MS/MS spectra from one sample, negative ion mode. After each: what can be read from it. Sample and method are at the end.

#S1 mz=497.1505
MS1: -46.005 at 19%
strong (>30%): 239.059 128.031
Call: Tentative composition C20H25N4O11-. Another ion of the same compound would help confirm this. tR 475 s. Energy setting: 30.

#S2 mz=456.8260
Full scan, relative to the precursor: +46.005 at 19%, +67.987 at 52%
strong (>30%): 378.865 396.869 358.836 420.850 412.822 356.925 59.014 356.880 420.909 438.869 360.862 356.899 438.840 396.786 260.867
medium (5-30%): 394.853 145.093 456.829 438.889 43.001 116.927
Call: Mass differences fit HCl to 420.850. Low-mass fragments fit 59.014 C2H3O2-. tR 568 s. Energy setting: 30.

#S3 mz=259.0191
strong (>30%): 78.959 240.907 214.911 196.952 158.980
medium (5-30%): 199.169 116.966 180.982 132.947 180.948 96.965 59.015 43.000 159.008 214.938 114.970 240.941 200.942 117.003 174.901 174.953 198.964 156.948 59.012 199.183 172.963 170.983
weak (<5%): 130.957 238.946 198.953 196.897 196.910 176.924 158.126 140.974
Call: Tentative composition C6H12O9P-. This scan alone may not settle the call. Much of the strong signal is not assigned to this ion. The spectrum may be mixed. tR 460 s. Energy setting: 30.

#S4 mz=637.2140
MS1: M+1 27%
strong (>30%): 577.195 [C21H37O18- loss of C2H4O2]
medium (5-30%): 415.139
weak (<5%): 415.161 141.012
Call: Tentative composition C23H41O20-. Another ion of the same compound would help confirm this. tR 483 s. Energy setting: 30.

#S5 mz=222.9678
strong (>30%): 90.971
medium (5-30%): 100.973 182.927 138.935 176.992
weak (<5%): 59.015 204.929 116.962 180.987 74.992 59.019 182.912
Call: Reads as inorganic or metal-containing ion. The spectrum may be mixed. tR 488 s. Energy setting: 30.

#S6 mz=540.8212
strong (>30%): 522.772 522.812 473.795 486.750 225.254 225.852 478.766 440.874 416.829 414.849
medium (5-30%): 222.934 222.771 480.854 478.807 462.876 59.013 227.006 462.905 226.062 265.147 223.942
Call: Mass differences fit H2O to 522.812. Low-mass fragments fit 59.013 C2H3O2-. tR 564 s. Energy setting: 30.

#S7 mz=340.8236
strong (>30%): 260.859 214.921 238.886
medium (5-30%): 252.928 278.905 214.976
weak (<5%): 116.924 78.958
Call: [M-H]- of C8H4Cl6O2; best candidate, uncertain: O=C(O)C1CC2(Cl)C(Cl)=C(Cl)C1(Cl)C2(Cl)Cl. Much of the strong signal is not assigned to this ion. tR 495 s. Energy setting: 30.

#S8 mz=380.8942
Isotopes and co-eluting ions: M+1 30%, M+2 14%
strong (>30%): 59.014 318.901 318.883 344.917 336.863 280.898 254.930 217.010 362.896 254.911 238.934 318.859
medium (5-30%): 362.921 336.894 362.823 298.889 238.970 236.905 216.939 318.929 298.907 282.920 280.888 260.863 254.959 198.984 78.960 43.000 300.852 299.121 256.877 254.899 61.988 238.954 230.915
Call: Mass differences fit HCl to 344.917, H3PO4 to 282.920. Low-mass fragments fit 59.014 C2H3O2-. tR 461 s. Energy setting: 30.

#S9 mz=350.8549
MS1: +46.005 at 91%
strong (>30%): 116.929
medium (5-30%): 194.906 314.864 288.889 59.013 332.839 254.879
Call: Reads as inorganic or metal-containing ion. tR 497 s. Energy setting: 30.

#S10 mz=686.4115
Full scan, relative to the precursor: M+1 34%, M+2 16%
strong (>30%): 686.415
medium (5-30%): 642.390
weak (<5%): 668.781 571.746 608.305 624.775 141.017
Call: Tentative formulas, best first: C35H60NO12- 0.12. tR 531 s. Energy setting: 30.

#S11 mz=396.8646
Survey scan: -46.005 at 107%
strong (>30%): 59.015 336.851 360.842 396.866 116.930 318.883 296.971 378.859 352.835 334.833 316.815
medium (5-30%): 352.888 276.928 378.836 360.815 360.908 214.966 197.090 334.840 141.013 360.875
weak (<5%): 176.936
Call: Mass differences fit 2 H2O to 360.842. Low-mass fragments fit 59.015 C2H3O2-. tR 514 s. Energy setting: 30.

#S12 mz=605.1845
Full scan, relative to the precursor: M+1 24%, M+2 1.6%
strong (>30%): 383.114 [C21H19O7-] 545.168 [C27H29O12- loss of C2H4O2]
medium (5-30%): 443.132 [C23H23O9- loss of C6H10O5] 305.086 [C12H17O9-] 265.141 [C15H21O4-]
Call: Tentative composition C29H33O14-. tR 475 s. Energy setting: 30.

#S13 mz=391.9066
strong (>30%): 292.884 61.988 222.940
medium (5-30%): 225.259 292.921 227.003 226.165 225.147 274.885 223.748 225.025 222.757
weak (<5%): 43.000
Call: Reads as inorganic or metal-containing ion. This scan alone may not settle the call. The spectrum may be mixed. tR 505 s. Energy setting: 30.

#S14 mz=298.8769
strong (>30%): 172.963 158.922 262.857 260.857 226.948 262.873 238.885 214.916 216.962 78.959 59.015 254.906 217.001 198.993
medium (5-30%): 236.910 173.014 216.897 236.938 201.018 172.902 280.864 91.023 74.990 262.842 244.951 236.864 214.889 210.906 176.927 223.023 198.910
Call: Mass differences fit 2 H2O to 262.857. Low-mass fragments fit 59.015 C2H3O2-. tR 559 s. Energy setting: 30.

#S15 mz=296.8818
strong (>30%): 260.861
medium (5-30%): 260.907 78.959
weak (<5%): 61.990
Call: Mass differences fit 2 H2O to 260.861. Tentative formulas, best first: C7H4BrCl2N2O2- 0.46. The spectrum may be mixed. tR 506 s. Energy setting: 30.

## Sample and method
Acquired on: ABI Sciex 6600 TripleTOF
Sample: method: HILIC, negative mode; run type: pooled QC; material: Holobiont; sample source: holobiont; chromatography: HILIC; ACQUITY UPLC BEH Amide (100 x 2.1mm,1.7um)
Title: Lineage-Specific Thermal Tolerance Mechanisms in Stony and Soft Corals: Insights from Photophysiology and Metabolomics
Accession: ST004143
